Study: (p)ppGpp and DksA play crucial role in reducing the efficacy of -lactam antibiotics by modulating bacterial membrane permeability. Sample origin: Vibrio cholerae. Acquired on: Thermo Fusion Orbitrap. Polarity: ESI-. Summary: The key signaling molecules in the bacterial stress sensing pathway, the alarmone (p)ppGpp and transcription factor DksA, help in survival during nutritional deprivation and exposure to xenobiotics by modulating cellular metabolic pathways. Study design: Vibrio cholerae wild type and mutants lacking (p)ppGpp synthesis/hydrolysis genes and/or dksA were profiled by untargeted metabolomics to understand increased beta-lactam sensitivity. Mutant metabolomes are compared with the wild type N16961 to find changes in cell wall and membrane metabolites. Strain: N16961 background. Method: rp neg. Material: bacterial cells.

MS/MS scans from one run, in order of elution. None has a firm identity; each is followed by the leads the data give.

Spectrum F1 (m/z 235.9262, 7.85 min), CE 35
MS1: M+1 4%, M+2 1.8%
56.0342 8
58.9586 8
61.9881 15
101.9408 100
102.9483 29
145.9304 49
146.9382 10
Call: Likely inorganic or metal-containing ion.

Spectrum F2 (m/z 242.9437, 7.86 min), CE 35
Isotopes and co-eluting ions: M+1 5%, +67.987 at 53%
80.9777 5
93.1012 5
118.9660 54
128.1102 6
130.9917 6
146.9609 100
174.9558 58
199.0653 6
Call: Likely inorganic or metal-containing ion.

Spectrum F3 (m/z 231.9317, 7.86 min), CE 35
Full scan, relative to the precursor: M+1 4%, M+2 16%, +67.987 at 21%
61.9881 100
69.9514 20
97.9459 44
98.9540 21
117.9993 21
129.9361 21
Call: Likely inorganic or metal-containing ion.

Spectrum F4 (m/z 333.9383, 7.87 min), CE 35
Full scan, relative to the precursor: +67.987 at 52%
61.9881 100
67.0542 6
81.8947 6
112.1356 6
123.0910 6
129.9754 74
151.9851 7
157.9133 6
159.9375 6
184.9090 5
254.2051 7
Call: Reads as salt cluster ion (C4NO7F6Na2-).

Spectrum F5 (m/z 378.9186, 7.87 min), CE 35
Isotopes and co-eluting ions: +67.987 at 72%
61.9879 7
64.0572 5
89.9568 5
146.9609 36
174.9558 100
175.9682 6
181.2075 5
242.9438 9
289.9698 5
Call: Likely inorganic or metal-containing ion.

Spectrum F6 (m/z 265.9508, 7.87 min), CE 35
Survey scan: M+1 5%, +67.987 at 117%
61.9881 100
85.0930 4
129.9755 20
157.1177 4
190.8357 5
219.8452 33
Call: Reads as salt cluster ion (C3H3NO9Na3-).

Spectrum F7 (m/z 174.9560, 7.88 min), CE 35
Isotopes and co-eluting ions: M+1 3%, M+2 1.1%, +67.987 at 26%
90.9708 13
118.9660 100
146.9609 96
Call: Reads as calcium adduct ion (CaC3H3O6-).

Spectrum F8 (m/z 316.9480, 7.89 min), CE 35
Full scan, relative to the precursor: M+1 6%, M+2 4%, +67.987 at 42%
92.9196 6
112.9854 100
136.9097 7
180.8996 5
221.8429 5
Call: Likely inorganic or metal-containing ion.
